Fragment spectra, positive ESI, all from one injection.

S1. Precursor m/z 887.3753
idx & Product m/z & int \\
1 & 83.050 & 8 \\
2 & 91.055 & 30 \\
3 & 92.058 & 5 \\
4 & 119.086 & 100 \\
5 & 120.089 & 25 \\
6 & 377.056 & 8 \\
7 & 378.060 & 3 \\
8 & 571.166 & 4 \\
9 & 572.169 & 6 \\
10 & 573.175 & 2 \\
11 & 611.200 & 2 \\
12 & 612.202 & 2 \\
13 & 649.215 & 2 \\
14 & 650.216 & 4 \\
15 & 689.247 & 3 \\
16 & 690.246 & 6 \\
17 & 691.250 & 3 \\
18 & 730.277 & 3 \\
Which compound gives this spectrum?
By mass alone: 119.086 C9H11+, 91.055 C7H7+, 83.050 C5H7O+. Possible markers: 91.055 (benzyl or tropylium). It comes off at 40.3 min.

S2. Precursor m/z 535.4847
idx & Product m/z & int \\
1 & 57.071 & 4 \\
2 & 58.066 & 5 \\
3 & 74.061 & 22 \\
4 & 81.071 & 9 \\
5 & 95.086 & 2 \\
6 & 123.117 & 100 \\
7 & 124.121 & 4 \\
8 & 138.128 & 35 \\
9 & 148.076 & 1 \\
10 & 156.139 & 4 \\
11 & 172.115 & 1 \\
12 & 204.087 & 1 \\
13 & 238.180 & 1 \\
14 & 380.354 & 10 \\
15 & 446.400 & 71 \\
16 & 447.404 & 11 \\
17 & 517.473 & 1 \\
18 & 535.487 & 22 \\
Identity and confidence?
Formula candidates: C33H63N2O3+ (79% of fragment height). If right, neutral C33H62N2O3, [M+H]+. Assuming C33H63N2O3+: fragments: 446.400 C29H52NO2+, 380.354 C24H46NO2+, 138.128 C9H16N+, 123.117 C9H15+, 81.071 C6H9+, 74.061 C3H8NO+, 58.066 C3H8N+, 57.071 C4H9+. It comes off at 40.0 min.

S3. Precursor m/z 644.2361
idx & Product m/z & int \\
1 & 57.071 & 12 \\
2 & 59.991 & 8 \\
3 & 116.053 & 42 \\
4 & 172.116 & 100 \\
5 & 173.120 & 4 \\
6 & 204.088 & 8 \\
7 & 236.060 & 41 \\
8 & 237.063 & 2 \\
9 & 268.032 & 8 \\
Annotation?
By mass alone: 57.071 C4H9+. Formula candidates: C33H42NO8S2+ (95% of fragment height). It comes off at 41.0 min.

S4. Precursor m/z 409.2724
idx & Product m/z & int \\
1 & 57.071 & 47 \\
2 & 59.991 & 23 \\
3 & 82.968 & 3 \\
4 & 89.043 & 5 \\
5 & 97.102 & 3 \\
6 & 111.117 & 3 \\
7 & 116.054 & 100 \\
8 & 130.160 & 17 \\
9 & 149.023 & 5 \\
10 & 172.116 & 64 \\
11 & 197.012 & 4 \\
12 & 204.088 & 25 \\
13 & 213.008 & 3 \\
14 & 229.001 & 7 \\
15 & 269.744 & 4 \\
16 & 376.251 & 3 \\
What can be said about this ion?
Best ion formula, uncertain: C22H42KO4+. Another ion of the same compound would help confirm this. Much of the strong signal is not assigned to this ion. It comes off at 43.0 min.

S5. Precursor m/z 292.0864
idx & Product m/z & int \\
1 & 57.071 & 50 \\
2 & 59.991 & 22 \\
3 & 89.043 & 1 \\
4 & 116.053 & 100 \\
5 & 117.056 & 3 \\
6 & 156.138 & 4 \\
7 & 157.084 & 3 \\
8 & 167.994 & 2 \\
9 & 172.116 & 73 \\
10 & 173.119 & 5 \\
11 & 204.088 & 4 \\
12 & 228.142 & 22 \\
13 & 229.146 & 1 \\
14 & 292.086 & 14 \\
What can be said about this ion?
By mass alone: 57.071 C4H9+. Formula candidates: C11H18NO6S+ (73% of fragment height). It comes off at 39.8 min.

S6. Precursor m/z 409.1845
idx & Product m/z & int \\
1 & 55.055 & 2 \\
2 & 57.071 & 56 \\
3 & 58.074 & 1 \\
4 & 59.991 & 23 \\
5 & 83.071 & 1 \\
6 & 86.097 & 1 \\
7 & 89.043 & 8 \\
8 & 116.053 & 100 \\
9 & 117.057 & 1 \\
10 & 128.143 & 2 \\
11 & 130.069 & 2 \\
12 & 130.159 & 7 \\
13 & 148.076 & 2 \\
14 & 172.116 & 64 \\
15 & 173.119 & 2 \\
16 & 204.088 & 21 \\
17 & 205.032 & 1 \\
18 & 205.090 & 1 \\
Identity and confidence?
By mass alone: 130.159 C8H20N+, 57.071 C4H9+. It comes off at 42.1 min.

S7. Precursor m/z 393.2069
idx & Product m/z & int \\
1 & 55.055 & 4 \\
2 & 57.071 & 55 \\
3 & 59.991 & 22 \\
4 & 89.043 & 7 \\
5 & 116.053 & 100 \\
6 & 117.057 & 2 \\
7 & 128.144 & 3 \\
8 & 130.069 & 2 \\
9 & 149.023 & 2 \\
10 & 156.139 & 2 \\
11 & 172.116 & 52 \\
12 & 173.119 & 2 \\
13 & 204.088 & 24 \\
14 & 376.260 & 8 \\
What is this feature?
Likely formula C18H36N2OS3 ([M+H]+, ion C18H37N2OS3+). Estimated probability 0.89. It comes off at 39.4 min.
Structure candidates for C18H36N2OS3 [M+H]+, most likely first: 0.16 CCCCN(CCCC)C(=O)SSC(=S)N(CCCC)CCCC (in silico) | 0.03 CCCCN(CCCC)C(=S)S(=O)C(=S)N(CCCC)CCCC (in silico) | 0.81 not listed
Peaks: m/z 57.071 C4H9+ | m/z 59.991 CH2NS+ | m/z 89.043 C4H9S+ | m/z 116.053 C5H10NS+ | m/z 172.116 C9H18NS+ | m/z 204.088 C9H18NS2+

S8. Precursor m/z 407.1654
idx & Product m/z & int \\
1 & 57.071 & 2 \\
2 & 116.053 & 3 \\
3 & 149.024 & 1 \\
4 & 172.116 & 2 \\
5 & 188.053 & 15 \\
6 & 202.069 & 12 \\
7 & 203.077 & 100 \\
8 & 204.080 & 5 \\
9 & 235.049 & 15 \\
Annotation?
Unknown. It comes off at 40.2 min.

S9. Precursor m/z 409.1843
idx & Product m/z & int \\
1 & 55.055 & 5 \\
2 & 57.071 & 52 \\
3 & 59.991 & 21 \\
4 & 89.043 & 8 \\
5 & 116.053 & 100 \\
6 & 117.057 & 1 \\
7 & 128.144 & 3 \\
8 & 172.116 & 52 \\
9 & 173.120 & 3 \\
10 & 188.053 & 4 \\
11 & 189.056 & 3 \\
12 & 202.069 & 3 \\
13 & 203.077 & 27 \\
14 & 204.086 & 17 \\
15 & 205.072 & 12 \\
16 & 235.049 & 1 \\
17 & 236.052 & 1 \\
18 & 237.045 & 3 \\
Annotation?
By mass alone: 57.071 C4H9+, 55.055 C4H7+. It comes off at 40.3 min.

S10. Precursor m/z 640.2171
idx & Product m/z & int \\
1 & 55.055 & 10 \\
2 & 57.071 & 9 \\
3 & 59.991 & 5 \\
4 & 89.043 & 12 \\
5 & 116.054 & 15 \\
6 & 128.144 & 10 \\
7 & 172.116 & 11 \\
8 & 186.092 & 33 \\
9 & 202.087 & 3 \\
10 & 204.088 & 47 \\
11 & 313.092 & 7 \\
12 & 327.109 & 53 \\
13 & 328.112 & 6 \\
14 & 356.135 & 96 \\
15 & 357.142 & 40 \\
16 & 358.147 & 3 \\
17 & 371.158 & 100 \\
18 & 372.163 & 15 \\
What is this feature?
By mass alone: 128.144 C8H18N+, 57.071 C4H9+, 55.055 C4H7+. It comes off at 40.2 min.

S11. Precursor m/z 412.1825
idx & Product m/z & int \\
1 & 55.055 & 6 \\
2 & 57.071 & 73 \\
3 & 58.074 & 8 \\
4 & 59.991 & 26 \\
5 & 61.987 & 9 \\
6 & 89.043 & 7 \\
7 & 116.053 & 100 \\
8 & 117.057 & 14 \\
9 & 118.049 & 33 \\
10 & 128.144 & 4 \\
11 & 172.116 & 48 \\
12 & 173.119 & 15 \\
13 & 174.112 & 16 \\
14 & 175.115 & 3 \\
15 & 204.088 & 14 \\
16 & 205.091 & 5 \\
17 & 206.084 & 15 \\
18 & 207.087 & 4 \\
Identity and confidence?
By mass alone: 57.071 C4H9+, 55.055 C4H7+. It comes off at 40.4 min.

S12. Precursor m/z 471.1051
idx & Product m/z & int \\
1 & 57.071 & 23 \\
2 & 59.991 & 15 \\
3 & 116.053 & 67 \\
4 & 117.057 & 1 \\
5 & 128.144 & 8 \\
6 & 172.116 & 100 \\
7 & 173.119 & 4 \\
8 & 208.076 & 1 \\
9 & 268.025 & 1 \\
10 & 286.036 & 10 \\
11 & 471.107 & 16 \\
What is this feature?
Likely aluminium adduct ion: AlC17H25O12Na+. Estimated probability 0.61. It comes off at 40.8 min.

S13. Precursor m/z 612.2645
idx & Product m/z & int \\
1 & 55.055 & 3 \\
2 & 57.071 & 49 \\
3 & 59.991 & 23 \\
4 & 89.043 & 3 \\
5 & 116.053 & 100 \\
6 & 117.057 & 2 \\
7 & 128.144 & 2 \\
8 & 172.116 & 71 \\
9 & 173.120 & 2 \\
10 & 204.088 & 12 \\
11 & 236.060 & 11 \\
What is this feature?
By mass alone: 57.071 C4H9+. Formula candidates: C33H42NO8S+ (94% of fragment height). It comes off at 41.1 min.

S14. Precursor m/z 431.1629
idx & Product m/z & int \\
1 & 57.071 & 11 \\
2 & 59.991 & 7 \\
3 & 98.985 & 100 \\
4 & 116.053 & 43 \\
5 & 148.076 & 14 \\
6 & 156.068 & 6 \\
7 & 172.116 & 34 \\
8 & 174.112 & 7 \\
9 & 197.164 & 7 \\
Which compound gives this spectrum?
Likely formula C18H36N2OS3 ([M+K]+, ion C18H36KN2OS3+). Another ion of the same compound would help confirm this. Estimated probability 0.80. It comes off at 39.3 min.
Peaks: m/z 57.071 C4H9+ | m/z 59.991 CH2NS+ | m/z 116.053 C5H10NS+ | m/z 148.076 C9H10NO+ | m/z 172.116 C9H18NS+

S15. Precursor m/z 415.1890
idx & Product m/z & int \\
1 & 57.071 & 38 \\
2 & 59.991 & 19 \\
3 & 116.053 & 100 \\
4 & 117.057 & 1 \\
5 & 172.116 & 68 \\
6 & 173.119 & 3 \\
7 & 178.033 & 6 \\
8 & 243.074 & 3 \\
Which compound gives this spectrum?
Likely formula C18H36N2OS3 ([M+Na]+, ion C18H36N2NaOS3+). Another ion of the same compound would help confirm this. Estimated probability 0.83. It comes off at 39.3 min.
Peaks: m/z 57.071 C4H9+ | m/z 59.991 CH2NS+ | m/z 116.053 C5H10NS+ | m/z 172.116 C9H18NS+

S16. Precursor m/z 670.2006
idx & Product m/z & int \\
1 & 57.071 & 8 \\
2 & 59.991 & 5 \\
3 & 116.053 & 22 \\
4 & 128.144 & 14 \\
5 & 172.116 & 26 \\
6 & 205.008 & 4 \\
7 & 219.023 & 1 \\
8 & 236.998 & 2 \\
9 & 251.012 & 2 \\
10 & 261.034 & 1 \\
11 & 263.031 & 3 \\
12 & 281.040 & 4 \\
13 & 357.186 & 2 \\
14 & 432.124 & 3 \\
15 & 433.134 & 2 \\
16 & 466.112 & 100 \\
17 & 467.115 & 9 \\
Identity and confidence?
By mass alone: 128.144 C8H18N+, 57.071 C4H9+. It comes off at 41.8 min.

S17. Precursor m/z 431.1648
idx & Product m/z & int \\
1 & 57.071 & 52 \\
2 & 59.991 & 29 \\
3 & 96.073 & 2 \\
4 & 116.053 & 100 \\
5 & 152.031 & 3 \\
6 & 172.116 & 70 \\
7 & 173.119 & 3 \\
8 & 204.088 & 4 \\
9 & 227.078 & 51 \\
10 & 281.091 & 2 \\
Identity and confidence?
By mass alone: 57.071 C4H9+. Formula candidates: C22H27N2O5S+ (86% of fragment height). It comes off at 40.8 min.

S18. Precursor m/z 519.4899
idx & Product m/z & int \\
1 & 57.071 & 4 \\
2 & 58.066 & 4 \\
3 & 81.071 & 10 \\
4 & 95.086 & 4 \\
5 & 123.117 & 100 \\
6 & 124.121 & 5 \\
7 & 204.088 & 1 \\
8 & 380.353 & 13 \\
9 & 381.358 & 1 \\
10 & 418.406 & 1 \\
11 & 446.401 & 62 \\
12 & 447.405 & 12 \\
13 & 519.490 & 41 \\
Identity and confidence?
Likely formula C33H62N2O2 ([M+H]+, ion C33H63N2O2+). Estimated probability 0.79. It comes off at 40.1 min.
Structure candidates for C33H62N2O2 [M+H]+, most likely first: 0.19 CCCCCCCCCCCCCCCCCCCCC1CC(=O)N(C2CC(C)(C)NC(C)(C)C2)C1=O (in silico) | 0.81 not listed
Peaks: m/z 58.066 C3H8N+ | m/z 81.071 C6H9+ | m/z 123.117 C9H15+ | m/z 380.353 C24H46NO2+ | m/z 446.401 C29H52NO2+ (loss of C4H11N) | m/z 519.490 C33H63N2O2+ (precursor)

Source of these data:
Source given for the study: environmental samples
Method: hydroxyl derivatization
Study: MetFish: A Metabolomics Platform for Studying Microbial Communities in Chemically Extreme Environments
